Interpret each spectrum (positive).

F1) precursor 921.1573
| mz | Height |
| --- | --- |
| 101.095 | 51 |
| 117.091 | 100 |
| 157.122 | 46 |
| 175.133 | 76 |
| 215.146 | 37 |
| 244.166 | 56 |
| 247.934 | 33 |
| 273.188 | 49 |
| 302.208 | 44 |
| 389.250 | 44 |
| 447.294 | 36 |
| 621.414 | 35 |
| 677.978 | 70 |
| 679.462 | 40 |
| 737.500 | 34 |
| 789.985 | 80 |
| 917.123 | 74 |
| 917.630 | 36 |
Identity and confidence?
By mass alone: 157.122 C9H17O2+. Retention time: 9.6 min.

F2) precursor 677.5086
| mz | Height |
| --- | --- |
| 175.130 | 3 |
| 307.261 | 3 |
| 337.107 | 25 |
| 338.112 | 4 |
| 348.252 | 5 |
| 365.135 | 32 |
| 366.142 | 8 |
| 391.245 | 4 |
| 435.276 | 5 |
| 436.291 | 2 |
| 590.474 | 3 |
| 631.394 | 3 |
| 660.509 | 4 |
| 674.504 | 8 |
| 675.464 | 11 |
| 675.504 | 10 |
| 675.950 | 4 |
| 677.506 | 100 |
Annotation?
Tentative composition C37H70N2NaO7+. This scan alone may not settle the call. Retention time: 9.4 min.

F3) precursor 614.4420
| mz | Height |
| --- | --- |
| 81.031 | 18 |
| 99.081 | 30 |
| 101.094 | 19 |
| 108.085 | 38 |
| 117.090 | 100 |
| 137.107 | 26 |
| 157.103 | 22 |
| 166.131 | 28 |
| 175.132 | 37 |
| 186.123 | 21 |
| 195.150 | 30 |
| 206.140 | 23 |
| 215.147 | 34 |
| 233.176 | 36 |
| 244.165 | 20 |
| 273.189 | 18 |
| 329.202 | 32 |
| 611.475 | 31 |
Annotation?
By mass alone: 137.107 C8H13N2+, 99.081 C6H11O+. Retention time: 9.6 min.

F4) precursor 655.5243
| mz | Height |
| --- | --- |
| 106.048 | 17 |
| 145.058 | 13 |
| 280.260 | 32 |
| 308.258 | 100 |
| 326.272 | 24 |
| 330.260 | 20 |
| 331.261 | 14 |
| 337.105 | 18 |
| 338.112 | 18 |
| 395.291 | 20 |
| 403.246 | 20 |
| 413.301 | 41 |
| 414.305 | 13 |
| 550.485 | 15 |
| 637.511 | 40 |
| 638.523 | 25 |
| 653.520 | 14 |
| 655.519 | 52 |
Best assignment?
Mass differences fit H2O to 637.511. Retention time: 9.4 min.

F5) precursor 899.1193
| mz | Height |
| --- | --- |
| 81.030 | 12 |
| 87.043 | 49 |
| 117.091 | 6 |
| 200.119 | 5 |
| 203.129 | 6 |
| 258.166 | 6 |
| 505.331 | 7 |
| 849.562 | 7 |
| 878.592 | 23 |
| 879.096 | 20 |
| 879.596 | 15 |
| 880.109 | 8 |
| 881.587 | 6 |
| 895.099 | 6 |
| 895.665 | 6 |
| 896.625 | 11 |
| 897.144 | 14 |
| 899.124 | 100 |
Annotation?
By mass alone: 87.043 C4H7O2+. Retention time: 9.5 min.

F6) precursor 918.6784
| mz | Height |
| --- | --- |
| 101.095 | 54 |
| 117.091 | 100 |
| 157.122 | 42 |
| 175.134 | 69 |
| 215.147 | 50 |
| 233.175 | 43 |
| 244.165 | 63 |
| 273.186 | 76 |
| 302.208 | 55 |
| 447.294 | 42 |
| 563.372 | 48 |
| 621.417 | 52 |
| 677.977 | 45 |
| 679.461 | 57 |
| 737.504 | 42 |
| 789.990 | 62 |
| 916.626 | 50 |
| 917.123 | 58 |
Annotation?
By mass alone: 157.122 C9H17O2+. Retention time: 9.6 min.

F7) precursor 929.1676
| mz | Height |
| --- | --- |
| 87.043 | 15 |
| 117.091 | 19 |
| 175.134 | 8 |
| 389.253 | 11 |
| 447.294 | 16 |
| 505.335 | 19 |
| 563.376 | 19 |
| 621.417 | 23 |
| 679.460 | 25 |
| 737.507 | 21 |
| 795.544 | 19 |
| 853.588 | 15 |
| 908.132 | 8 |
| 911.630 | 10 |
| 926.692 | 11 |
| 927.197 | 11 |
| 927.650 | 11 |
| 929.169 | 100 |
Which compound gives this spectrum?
By mass alone: 87.043 C4H7O2+. Retention time: 9.6 min.

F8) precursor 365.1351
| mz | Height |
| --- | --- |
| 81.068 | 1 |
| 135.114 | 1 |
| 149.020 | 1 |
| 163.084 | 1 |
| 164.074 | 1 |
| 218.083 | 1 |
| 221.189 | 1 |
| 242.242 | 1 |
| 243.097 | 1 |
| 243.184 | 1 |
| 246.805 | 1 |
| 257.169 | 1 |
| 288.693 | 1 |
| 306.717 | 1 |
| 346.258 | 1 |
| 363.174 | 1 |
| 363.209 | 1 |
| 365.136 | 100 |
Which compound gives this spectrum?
Tentative composition C20H22NaO5+. This scan alone may not settle the call. Retention time: 9.5 min.

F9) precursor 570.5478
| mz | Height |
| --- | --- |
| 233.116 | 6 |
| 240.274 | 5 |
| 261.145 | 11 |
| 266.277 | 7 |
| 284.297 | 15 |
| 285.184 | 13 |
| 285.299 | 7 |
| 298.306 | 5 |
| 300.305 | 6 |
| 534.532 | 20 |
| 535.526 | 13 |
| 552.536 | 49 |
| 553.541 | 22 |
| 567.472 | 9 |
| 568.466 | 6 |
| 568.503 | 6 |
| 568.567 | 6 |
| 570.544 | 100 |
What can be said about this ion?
Composition C35H72NO4+; not identified further. This scan alone may not settle the call. Retention time: 9.7 min.

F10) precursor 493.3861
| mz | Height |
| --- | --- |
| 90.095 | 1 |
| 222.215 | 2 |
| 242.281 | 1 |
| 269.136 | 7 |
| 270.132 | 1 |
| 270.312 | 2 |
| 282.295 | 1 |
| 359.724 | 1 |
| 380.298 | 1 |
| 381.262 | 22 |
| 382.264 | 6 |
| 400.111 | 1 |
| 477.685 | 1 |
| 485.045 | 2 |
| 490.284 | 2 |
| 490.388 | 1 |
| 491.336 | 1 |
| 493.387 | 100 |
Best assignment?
C28H54NaO5+; most likely C28H54O5 as [M+Na]+. No structure assigned. This scan alone may not settle the call. Retention time: 9.5 min.
Possible structures for C28H54O5 [M+Na]+ (probability): 2-ethylhexyl 6-[6-(2-ethylhexoxy)-6-oxohexoxy]hexanoate, CCCCC(CC)COC(=O)CCCCCOCCCCCC(=O)OCC(CC)CCCC (17%); not listed (83%)
Peak formulas, by exact mass: m/z 269.136 C12H22NaO5+; m/z 381.262 C20H38NaO5+; m/z 493.387 C28H54NaO5+ (precursor)

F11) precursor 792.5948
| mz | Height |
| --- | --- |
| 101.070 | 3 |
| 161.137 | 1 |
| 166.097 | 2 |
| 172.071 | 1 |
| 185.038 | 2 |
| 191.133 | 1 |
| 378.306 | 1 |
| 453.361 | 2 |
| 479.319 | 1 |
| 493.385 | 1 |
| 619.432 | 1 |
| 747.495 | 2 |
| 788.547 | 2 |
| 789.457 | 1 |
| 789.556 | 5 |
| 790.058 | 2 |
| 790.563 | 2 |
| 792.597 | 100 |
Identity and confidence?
Tentative composition C44H83NNaO9+. Another ion of the same compound would help confirm this. Retention time: 9.6 min.

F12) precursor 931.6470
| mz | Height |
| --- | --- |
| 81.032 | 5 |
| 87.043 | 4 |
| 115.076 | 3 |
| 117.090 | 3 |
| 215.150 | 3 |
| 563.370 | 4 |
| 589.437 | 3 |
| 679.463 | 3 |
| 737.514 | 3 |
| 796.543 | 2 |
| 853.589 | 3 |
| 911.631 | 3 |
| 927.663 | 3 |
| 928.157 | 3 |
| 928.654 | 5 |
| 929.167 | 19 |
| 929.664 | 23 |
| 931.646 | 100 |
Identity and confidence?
By mass alone: 115.076 C6H11O2+, 87.043 C4H7O2+. Retention time: 9.5 min.

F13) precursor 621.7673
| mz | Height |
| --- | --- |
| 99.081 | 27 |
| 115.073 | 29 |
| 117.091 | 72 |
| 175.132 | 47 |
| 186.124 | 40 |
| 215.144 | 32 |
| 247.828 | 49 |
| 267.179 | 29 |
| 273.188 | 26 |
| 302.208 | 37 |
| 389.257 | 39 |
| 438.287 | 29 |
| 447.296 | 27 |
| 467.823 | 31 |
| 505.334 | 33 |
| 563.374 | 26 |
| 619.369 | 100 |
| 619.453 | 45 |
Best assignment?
By mass alone: 117.091 C6H13O2+, 99.081 C6H11O+. Retention time: 9.6 min.

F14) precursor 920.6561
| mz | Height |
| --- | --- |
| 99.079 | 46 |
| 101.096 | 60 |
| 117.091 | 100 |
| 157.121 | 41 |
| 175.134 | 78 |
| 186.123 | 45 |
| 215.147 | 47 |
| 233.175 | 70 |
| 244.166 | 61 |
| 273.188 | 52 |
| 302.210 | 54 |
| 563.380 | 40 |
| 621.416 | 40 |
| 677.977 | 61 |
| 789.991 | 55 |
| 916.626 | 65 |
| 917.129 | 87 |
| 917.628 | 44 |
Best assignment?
By mass alone: 117.091 C6H13O2+. Retention time: 9.6 min.

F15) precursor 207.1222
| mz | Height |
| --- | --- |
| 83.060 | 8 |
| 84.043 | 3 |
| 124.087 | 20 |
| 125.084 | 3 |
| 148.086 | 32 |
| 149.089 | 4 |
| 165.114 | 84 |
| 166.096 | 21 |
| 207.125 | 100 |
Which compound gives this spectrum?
C10H15N4O+; most likely C10H14N4O as [M+H]+. No structure assigned. Retention time: 9.5 min.
Peak formulas, by exact mass: m/z 83.060 C4H7N2+; m/z 124.087 C6H10N3+ (C4H5NO lost); m/z 165.114 C8H13N4+ (C2H2O lost); m/z 207.125 C10H15N4O+ (precursor)

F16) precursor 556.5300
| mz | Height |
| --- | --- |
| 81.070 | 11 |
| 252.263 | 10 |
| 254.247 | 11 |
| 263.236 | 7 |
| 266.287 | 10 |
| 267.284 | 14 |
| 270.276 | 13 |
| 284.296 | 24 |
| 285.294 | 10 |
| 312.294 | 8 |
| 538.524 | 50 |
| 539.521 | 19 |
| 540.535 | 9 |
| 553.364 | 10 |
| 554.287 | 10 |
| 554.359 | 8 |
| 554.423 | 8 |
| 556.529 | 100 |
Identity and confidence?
Composition C34H70NO4+; not identified further. Retention time: 9.4 min.

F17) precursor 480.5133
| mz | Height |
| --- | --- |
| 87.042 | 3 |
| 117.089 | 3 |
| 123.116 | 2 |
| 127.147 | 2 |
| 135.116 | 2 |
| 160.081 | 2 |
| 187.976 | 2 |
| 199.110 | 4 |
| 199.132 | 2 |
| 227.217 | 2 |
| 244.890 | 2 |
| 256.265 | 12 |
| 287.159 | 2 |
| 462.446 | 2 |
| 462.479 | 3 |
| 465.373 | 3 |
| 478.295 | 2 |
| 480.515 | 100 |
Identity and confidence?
Tentative composition C32H66NO+. This scan alone may not settle the call. Retention time: 9.4 min.

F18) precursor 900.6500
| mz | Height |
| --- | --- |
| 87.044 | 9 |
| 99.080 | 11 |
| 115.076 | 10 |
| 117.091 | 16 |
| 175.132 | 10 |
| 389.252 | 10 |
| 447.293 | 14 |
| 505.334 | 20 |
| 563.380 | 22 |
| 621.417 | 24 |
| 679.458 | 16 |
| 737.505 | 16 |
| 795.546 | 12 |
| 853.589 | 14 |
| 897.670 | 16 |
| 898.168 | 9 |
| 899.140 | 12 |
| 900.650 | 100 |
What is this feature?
By mass alone: 115.076 C6H11O2+, 87.044 C4H7O2+. Retention time: 9.3 min.

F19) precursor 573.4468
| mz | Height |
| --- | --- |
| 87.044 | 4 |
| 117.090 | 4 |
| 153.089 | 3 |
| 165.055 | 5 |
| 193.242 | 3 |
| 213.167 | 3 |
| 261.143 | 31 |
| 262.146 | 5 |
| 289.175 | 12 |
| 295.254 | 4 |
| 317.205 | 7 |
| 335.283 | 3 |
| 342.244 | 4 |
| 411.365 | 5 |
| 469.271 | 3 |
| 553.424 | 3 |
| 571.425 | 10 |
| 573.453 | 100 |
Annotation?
By mass alone: 87.044 C4H7O2+. Retention time: 9.4 min.

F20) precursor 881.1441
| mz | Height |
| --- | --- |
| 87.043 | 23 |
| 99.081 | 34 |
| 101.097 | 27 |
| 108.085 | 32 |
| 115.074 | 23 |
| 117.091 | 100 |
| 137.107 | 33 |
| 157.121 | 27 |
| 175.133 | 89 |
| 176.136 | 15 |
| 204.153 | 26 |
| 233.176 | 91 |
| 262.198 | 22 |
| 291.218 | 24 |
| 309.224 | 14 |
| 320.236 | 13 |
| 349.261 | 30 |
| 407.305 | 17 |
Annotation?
By mass alone: 137.107 C8H13N2+, 101.097 C6H13O+, 99.081 C6H11O+. Retention time: 9.4 min.

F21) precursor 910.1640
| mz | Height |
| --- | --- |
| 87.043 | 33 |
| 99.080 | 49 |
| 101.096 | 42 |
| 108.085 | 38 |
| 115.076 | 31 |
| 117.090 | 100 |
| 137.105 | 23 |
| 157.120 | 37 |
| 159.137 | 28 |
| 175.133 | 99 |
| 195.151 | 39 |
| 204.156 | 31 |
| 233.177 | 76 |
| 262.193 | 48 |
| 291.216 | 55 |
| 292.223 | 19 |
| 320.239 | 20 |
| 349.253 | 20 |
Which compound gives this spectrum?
By mass alone: 115.076 C6H11O2+, 87.043 C4H7O2+. Retention time: 9.6 min.

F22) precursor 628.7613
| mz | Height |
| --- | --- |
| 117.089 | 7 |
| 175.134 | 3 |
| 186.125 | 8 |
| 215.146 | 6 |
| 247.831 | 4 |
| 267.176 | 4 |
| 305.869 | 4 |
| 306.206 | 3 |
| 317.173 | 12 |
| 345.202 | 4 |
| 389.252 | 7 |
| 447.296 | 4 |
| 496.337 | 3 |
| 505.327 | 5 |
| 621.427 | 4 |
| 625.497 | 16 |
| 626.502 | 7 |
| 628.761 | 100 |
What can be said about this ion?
Reads as inorganic or metal-containing ion. This scan alone may not settle the call. Retention time: 9.5 min.

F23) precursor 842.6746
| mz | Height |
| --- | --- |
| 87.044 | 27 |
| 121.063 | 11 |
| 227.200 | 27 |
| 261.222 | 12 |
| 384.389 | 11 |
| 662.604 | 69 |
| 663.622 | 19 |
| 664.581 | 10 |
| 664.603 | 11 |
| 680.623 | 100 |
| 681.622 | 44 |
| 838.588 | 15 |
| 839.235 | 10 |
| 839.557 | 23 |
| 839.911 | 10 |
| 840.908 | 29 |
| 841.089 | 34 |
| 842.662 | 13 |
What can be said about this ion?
Composition C48H92NO10+; not identified further. This scan alone may not settle the call. Retention time: 9.4 min.

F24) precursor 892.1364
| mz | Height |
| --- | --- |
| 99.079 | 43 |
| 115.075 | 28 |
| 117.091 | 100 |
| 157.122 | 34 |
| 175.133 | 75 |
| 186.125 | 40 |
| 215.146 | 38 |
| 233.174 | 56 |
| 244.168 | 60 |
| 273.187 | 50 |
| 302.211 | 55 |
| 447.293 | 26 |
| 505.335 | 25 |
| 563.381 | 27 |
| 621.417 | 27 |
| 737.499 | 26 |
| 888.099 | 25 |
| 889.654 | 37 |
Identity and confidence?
By mass alone: 157.122 C9H17O2+, 117.091 C6H13O2+. Retention time: 9.3 min.

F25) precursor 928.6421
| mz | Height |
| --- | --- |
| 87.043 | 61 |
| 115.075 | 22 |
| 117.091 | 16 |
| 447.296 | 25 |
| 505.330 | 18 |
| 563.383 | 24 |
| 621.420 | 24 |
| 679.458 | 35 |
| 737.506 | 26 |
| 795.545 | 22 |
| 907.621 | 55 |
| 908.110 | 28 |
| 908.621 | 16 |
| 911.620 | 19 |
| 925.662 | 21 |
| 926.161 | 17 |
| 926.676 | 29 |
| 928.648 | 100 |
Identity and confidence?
By mass alone: 117.091 C6H13O2+, 115.075 C6H11O2+, 87.043 C4H7O2+. Retention time: 9.7 min.

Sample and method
Source: Homo sapiens
Instrument: maXis
Preparation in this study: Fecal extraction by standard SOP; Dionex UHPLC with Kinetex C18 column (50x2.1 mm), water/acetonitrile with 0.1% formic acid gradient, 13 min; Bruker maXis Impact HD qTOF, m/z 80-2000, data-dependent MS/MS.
Material: feces
Dataset: Danone fermentation study
Keywords: fecal, fermentation, fermented foods
